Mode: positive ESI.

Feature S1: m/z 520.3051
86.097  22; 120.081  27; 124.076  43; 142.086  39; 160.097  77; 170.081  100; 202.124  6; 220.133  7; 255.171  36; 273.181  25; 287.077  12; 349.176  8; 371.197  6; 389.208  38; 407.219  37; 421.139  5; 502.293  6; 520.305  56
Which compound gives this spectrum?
Fragments with one fitting formula: 160.097 C7H14NO3+, 120.081 C8H10N+, 86.097 C5H12N+. Commonly read as 120.081 (phenylalanine immonium), 86.097 (leucine or isoleucine immonium), though other structures fit. Formula: undetermined. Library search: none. Observed at 2.9 min.

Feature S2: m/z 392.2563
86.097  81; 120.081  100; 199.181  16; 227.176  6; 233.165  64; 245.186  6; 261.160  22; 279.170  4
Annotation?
[M+H]+ of C21H33N3O4; a weak lead is Leu-Phe-Ile, CCC(C)C(NC(=O)C(Cc1ccccc1)NC(=O)C(N)CC(C)C)C(=O)O or something close to it. Observed at 3.0 min.
Structure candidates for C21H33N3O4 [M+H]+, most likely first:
Ile-Phe-Ile, CCC(C)C(N)C(=O)NC(Cc1ccccc1)C(=O)NC(C(=O)O)C(C)CC, p=0.09
Leu-Phe-Ile, CCC(C)C(NC(=O)C(Cc1ccccc1)NC(=O)C(N)CC(C)C)C(=O)O, p=0.07
Leu-Phe-Leu, CC(C)CC(N)C(=O)NC(Cc1ccccc1)C(=O)NC(CC(C)C)C(=O)O, p=0.05
Ile-Phe-Leu, CCC(C)C(N)C(=O)NC(Cc1ccccc1)C(=O)NC(CC(C)C)C(=O)O, p=0.03
other, p=0.76
Peak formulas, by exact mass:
279.170 C15H23N2O3+
261.160 C15H21N2O2+
245.186 C12H25N2O3+
233.165 C14H21N2O+
227.176 C12H23N2O2+
199.181 C11H23N2O+
120.081 C8H10N+
86.097 C5H12N+

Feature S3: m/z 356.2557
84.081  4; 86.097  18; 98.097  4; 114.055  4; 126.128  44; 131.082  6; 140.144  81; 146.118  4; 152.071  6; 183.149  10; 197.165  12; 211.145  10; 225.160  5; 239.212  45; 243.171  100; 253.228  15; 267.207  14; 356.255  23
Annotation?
Best ion formula, uncertain: C18H34N3O4+. Observed at 3.0 min.
Peak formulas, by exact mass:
356.255 C18H34N3O4+ precursor
267.207 C15H27N2O2+
253.228 C15H29N2O+
243.171 C12H23N2O3+
239.212 C14H27N2O+
225.160 C12H21N2O2+
211.145 C11H19N2O2+
197.165 C11H21N2O+
183.149 C10H19N2O+
152.071 C8H10NO2+
146.118 C7H16NO2+
140.144 C9H18N+
131.082 C5H11N2O2+
126.128 C8H16N+
114.055 C5H8NO2+
98.097 C6H12N+
86.097 C5H12N+
84.081 C5H10N+

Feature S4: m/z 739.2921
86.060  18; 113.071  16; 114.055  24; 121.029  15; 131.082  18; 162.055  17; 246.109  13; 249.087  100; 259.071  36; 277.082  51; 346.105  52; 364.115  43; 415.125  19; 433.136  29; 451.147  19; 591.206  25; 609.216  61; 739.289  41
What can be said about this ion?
[M+H]+ of C30H42N8O14; a weak lead is Amychelin, O=CN(O)CCCC(NC(=O)C(CO)NC(=O)C(CO)NC(=O)C(CO)NC(=O)C1COC(c2ccccc2O)=N1)C(=O)NC1CCCN(O)C1=O or something close to it. Likely class: Carboxylic acids and derivatives. Observed at 3.0 min.
Structure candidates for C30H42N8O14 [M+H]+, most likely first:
Amychelin, O=CN(O)CCCC(NC(=O)C(CO)NC(=O)C(CO)NC(=O)C(CO)NC(=O)C1COC(c2ccccc2O)=N1)C(=O)NC1CCCN(O)C1=O, p=0.42
other, p=0.58
Peak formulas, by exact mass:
739.289 C30H43N8O14+ precursor
259.071 C13H11N2O4+
162.055 C9H8NO2+
131.082 C5H11N2O2+
121.029 C7H5O2+
114.055 C5H8NO2+
113.071 C5H9N2O+
86.060 C4H8NO+

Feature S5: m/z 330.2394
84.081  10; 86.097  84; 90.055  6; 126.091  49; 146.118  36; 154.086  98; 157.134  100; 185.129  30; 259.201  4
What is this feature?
Likely formula C16H31N3O4 ([M+H]+, ion C16H32N3O4+). Observed at 3.0 min.
Peak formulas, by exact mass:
259.201 C13H27N2O3+
185.129 C9H17N2O2+
157.134 C8H17N2O+
154.086 C8H12NO2+
146.118 C7H16NO2+
126.091 C7H12NO+
90.055 C3H8NO2+
86.097 C5H12N+
84.081 C5H10N+

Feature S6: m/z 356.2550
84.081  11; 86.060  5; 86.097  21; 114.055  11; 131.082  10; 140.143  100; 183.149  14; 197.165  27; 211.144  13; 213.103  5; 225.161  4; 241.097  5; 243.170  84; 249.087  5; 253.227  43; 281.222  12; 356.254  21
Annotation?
Best ion formula, uncertain: C18H34N3O4+. Observed at 3.1 min.
Peak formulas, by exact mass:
356.254 C18H34N3O4+ precursor
281.222 C16H29N2O2+
253.227 C15H29N2O+
243.170 C12H23N2O3+
225.161 C12H21N2O2+
211.144 C11H19N2O2+
197.165 C11H21N2O+
183.149 C10H19N2O+
140.143 C9H18N+
131.082 C5H11N2O2+
114.055 C5H8NO2+
86.097 C5H12N+
86.060 C4H8NO+
84.081 C5H10N+

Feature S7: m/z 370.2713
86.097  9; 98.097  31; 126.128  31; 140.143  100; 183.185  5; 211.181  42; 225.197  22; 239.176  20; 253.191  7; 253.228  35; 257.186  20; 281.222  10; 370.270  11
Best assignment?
Best ion formula, uncertain: C19H36N3O4+. A better scan would help confirm this. Observed at 3.1 min.
Peak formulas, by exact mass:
370.270 C19H36N3O4+ precursor
281.222 C16H29N2O2+
257.186 C13H25N2O3+
253.228 C15H29N2O+
253.191 C14H25N2O2+
239.176 C13H23N2O2+
225.197 C13H25N2O+
211.181 C12H23N2O+
183.185 C11H23N2+
140.143 C9H18N+
126.128 C8H16N+
98.097 C6H12N+
86.097 C5H12N+

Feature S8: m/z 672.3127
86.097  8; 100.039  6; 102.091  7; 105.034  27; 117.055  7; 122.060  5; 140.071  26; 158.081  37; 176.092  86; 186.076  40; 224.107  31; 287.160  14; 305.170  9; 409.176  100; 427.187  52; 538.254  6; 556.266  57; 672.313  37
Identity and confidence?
Fragments with one fitting formula: 117.055 C5H9O3+, 100.039 C4H6NO2+, 86.097 C5H12N+. Formula candidates: C34H46N3O11+ (score 0.18, explains 100%). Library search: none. Observed at 3.1 min.

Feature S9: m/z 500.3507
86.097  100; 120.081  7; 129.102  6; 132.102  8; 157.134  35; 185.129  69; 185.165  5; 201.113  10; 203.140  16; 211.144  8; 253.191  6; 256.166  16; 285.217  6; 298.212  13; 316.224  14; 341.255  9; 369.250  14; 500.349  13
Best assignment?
Fragments with one fitting formula: 157.134 C8H17N2O+, 120.081 C8H10N+, 86.097 C5H12N+. Commonly read as 86.097 (leucine or isoleucine immonium), though other structures fit. Formula: undetermined. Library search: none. Observed at 3.1 min.

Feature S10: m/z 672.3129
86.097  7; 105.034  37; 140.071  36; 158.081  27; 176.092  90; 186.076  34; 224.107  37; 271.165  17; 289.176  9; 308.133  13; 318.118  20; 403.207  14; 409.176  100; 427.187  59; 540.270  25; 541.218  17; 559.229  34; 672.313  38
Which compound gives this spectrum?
Neutral losses: C5H8O4 to 540.270. Fragments with one fitting formula: 86.097 C5H12N+. Formula: undetermined. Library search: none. Observed at 3.2 min.

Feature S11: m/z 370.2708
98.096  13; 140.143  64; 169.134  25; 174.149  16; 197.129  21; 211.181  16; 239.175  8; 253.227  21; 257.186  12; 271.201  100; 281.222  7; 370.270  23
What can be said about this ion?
Best ion formula, uncertain: C19H36N3O4+. Observed at 3.2 min.
Peak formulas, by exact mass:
370.270 C19H36N3O4+ precursor
281.222 C16H29N2O2+
271.201 C14H27N2O3+
257.186 C13H25N2O3+
253.227 C15H29N2O+
239.175 C13H23N2O2+
211.181 C12H23N2O+
197.129 C10H17N2O2+
174.149 C9H20NO2+
169.134 C9H17N2O+
140.143 C9H18N+
98.096 C6H12N+

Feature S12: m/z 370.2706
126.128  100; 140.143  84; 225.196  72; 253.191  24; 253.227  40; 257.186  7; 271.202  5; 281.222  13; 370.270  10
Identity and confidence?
Best ion formula, uncertain: C19H36N3O4+. Observed at 3.3 min.
Peak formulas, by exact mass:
370.270 C19H36N3O4+ precursor
281.222 C16H29N2O2+
271.202 C14H27N2O3+
257.186 C13H25N2O3+
253.227 C15H29N2O+
253.191 C14H25N2O2+
225.196 C13H25N2O+
140.143 C9H18N+
126.128 C8H16N+

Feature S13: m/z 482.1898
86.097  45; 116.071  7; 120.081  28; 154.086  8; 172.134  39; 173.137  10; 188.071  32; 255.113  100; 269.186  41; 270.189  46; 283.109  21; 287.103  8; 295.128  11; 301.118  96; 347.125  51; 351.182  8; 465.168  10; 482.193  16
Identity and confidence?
Likely formula C25H27N3O7 ([M+H]+, ion C25H28N3O7+). A better scan would help confirm this. Observed at 3.3 min.
Peak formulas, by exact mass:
482.193 C25H28N3O7+ precursor
465.168 C25H25N2O7+
347.125 C17H19N2O6+
301.118 C16H17N2O4+
295.128 C14H19N2O5+
287.103 C15H15N2O4+
283.109 C16H15N2O3+
255.113 C15H15N2O2+
188.071 C11H10NO2+
172.134 C9H18NO2+
154.086 C8H12NO2+
120.081 C8H10N+
116.071 C5H10NO2+
86.097 C5H12N+

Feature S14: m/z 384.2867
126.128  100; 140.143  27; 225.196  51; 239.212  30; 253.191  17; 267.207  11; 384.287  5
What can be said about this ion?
Likely formula C20H37N3O4 ([M+H]+, ion C20H38N3O4+). Likely class: Carboxylic acids and derivatives. Observed at 3.4 min.
Peak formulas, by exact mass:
384.287 C20H38N3O4+ precursor
267.207 C15H27N2O2+
253.191 C14H25N2O2+
239.212 C14H27N2O+
225.196 C13H25N2O+
140.143 C9H18N+
126.128 C8H16N+

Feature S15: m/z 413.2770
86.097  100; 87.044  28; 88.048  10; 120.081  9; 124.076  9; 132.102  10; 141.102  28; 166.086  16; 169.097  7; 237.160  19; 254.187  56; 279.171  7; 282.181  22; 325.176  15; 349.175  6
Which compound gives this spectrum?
Likely formula C20H36N4O5 ([M+H]+, ion C20H37N4O5+). Observed at 3.4 min.
Peak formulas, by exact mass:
325.176 C16H25N2O5+
282.181 C14H24N3O3+
279.171 C15H23N2O3+
254.187 C13H24N3O2+
237.160 C13H21N2O2+
169.097 C8H13N2O2+
166.086 C9H12NO2+
141.102 C7H13N2O+
132.102 C6H14NO2+
124.076 C7H10NO+
120.081 C8H10N+
87.044 C4H7O2+
86.097 C5H12N+

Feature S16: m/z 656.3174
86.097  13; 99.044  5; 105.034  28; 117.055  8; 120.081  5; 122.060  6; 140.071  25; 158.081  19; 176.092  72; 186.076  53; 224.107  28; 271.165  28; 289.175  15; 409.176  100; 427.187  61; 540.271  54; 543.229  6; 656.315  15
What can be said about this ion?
Fragments with one fitting formula: 120.081 C8H10N+, 117.055 C5H9O3+, 86.097 C5H12N+. Formula candidates: C34H46N3O10+ (score 0.20, explains 97%). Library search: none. Observed at 3.4 min.

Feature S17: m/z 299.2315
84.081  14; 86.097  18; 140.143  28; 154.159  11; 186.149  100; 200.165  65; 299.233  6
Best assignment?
Fragments with one fitting formula: 154.159 C10H20N+, 140.143 C9H18N+, 86.097 C5H12N+, 84.081 C5H10N+. Commonly read as 86.097 (leucine or isoleucine immonium), though other structures fit. Formula candidates: C16H31N2O3+ (score 0.42, explains 88%). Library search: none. Observed at 3.4 min.

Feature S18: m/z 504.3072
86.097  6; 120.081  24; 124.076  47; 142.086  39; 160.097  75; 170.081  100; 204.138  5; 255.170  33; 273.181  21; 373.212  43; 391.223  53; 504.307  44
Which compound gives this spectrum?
Likely formula C27H41N3O6 ([M+H]+, ion C27H42N3O6+). Observed at 3.4 min.
Peak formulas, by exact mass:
504.307 C27H42N3O6+ precursor
391.223 C21H31N2O5+
373.212 C21H29N2O4+
273.181 C13H25N2O4+
255.170 C13H23N2O3+
204.138 C13H18NO+
170.081 C8H12NO3+
160.097 C7H14NO3+
142.086 C7H12NO2+
124.076 C7H10NO+
120.081 C8H10N+
86.097 C5H12N+

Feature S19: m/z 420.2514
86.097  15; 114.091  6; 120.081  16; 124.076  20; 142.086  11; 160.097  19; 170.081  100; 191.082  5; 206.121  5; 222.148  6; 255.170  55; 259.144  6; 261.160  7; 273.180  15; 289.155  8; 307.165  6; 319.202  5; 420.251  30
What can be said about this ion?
Fragments with one fitting formula: 120.081 C8H10N+, 86.097 C5H12N+. Commonly read as 120.081 (phenylalanine immonium), 86.097 (leucine or isoleucine immonium), though other structures fit. Formula: undetermined. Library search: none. Observed at 3.4 min.

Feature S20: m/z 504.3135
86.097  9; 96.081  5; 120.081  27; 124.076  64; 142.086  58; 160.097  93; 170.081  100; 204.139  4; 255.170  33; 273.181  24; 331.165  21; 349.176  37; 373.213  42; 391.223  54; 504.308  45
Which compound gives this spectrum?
Fragments with one fitting formula: 120.081 C8H10N+, 96.081 C6H10N+, 86.097 C5H12N+. Commonly read as 120.081 (phenylalanine immonium), though other structures fit. Formula: undetermined. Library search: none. Observed at 3.5 min.

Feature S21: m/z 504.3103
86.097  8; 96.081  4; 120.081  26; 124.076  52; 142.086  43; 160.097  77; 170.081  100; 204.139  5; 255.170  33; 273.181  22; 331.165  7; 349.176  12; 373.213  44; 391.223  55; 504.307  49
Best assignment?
Likely formula C27H41N3O6 ([M+H]+, ion C27H42N3O6+). Observed at 3.5 min.
Peak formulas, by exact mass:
504.307 C27H42N3O6+ precursor
391.223 C21H31N2O5+
373.213 C21H29N2O4+
349.176 C18H25N2O5+
331.165 C18H23N2O4+
273.181 C13H25N2O4+
255.170 C13H23N2O3+
204.139 C13H18NO+
170.081 C8H12NO3+
160.097 C7H14NO3+
142.086 C7H12NO2+
124.076 C7H10NO+
120.081 C8H10N+
96.081 C6H10N+
86.097 C5H12N+

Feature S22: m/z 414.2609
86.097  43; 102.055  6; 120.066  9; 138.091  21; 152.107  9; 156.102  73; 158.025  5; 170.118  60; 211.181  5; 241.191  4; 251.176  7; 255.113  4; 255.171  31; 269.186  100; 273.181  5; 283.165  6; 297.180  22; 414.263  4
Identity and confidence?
Best ion formula, uncertain: C20H36N3O6+. Observed at 3.5 min.
Structure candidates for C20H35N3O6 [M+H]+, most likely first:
CC(=O)NC(CC(C)C)C(=O)NC(CC(C)C)C(=O)NC1CCOC1OC(C)=O, p=0.12
CC=C(C)C(=O)OC(C)C(N)C(=O)NC(CC(C)C)C(=O)NC(C(=O)O)C(C)C (in silico), p=0.03
other, p=0.85
Peak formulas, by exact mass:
414.263 C20H36N3O6+ precursor
297.180 C15H25N2O4+
283.165 C14H23N2O4+
273.181 C13H25N2O4+
269.186 C14H25N2O3+
255.171 C13H23N2O3+
251.176 C14H23N2O2+
241.191 C13H25N2O2+
211.181 C12H23N2O+
170.118 C9H16NO2+
156.102 C8H14NO2+
152.107 C9H14NO+
138.091 C8H12NO+
120.066 C4H10NO3+
102.055 C4H8NO2+
86.097 C5H12N+

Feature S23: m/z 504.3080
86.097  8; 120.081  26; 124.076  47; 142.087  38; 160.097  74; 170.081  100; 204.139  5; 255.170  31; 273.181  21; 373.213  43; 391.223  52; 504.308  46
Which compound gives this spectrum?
Likely formula C27H41N3O6 ([M+H]+, ion C27H42N3O6+). Observed at 3.5 min.
Peak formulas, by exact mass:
504.308 C27H42N3O6+ precursor
391.223 C21H31N2O5+
373.213 C21H29N2O4+
273.181 C13H25N2O4+
255.170 C13H23N2O3+
204.139 C13H18NO+
170.081 C8H12NO3+
160.097 C7H14NO3+
142.087 C7H12NO2+
124.076 C7H10NO+
120.081 C8H10N+
86.097 C5H12N+

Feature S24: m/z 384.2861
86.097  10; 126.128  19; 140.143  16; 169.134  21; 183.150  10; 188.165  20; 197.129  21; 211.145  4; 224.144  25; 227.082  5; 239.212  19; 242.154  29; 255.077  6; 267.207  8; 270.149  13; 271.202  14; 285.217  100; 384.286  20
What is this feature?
Best ion formula, uncertain: C20H38N3O4+. Observed at 3.6 min.
Peak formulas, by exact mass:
384.286 C20H38N3O4+ precursor
285.217 C15H29N2O3+
271.202 C14H27N2O3+
267.207 C15H27N2O2+
239.212 C14H27N2O+
211.145 C11H19N2O2+
197.129 C10H17N2O2+
188.165 C10H22NO2+
183.150 C10H19N2O+
169.134 C9H17N2O+
140.143 C9H18N+
126.128 C8H16N+
86.097 C5H12N+

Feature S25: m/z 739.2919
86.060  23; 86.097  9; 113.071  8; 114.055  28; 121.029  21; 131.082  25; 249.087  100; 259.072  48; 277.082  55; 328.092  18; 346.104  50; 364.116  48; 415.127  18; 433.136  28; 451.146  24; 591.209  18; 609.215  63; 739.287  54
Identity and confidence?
[M+H]+ of C30H42N8O14; a weak lead is Amychelin, O=CN(O)CCCC(NC(=O)C(CO)NC(=O)C(CO)NC(=O)C(CO)NC(=O)C1COC(c2ccccc2O)=N1)C(=O)NC1CCCN(O)C1=O or something close to it. Likely class: Carboxylic acids and derivatives. Observed at 3.6 min.
Structure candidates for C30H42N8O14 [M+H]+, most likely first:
Amychelin, O=CN(O)CCCC(NC(=O)C(CO)NC(=O)C(CO)NC(=O)C(CO)NC(=O)C1COC(c2ccccc2O)=N1)C(=O)NC1CCCN(O)C1=O, p=0.42
other, p=0.58
Peak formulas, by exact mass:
739.287 C30H43N8O14+ precursor
131.082 C5H11N2O2+
121.029 C7H5O2+
114.055 C5H8NO2+
113.071 C5H9N2O+
86.097 C5H12N+
86.060 C4H8NO+

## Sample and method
Species: Amycolatopsis
MS platform: Q-Exactive
Preparation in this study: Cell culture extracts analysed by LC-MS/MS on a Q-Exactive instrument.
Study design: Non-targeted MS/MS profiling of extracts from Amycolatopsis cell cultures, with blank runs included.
Material: cell culture extract
Method: Q-Exactive LC-MS/MS
Title: Amycolatopsis Extracts
Keywords: Amycolatopsis, LC-MS/MS, extracts
